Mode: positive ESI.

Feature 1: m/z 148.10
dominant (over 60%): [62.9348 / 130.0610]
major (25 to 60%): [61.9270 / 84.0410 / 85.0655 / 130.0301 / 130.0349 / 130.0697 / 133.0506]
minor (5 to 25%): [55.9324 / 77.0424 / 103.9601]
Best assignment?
Likely inorganic or metal-containing ion. This scan alone may not settle the call. Observed at 2.6 min.

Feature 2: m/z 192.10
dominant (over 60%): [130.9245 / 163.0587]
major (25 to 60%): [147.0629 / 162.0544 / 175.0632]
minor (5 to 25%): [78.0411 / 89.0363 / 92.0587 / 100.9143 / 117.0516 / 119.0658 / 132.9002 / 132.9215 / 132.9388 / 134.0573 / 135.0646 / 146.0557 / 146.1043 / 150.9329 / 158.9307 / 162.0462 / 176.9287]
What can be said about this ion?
Likely inorganic or metal-containing ion. This scan alone may not settle the call. Observed at 2.6 min.

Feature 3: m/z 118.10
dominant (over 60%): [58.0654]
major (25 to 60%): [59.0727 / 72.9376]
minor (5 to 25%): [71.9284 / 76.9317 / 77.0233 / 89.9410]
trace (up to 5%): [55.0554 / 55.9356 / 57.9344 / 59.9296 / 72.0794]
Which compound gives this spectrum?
Not annotated. Observed at 2.6 min.

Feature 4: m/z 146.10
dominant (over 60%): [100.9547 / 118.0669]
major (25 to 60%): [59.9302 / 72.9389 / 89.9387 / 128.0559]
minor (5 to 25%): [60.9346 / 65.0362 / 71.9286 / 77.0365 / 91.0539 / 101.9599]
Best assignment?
Likely inorganic or metal-containing ion. This scan alone may not settle the call. Observed at 2.6 min.

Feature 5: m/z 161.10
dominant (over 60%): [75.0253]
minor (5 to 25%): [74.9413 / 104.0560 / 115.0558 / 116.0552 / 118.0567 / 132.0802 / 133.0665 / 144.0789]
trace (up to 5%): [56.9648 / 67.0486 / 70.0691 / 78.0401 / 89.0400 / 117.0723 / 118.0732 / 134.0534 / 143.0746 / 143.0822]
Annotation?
Likely inorganic or metal-containing ion. This scan alone may not settle the call. Observed at 2.6 min.

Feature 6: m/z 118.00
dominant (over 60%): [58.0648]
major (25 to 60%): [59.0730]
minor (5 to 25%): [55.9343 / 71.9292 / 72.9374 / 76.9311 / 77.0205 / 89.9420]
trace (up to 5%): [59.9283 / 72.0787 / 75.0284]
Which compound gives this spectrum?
Likely inorganic or metal-containing ion. Observed at 2.6 min.

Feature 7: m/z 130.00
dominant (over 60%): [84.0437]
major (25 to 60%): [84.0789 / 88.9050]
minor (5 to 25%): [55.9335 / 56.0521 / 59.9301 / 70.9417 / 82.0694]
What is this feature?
Likely inorganic or metal-containing ion. This scan alone may not settle the call. Observed at 2.6 min.

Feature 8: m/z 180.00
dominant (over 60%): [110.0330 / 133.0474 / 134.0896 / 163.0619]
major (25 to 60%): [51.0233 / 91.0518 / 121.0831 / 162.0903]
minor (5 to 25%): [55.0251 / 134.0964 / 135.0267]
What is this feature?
Likely inorganic or metal-containing ion. This scan alone may not settle the call. Observed at 2.6 min.

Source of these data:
Source: Mus musculus
MS platform: ABI Sciex 5600 TripleTOF
Study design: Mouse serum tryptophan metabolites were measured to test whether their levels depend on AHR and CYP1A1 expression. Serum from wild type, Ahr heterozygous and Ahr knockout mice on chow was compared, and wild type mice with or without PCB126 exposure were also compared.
Material: serum
Treatment: none (chow diet)
Genotype: Ahr knockout (Ahr-/-)
This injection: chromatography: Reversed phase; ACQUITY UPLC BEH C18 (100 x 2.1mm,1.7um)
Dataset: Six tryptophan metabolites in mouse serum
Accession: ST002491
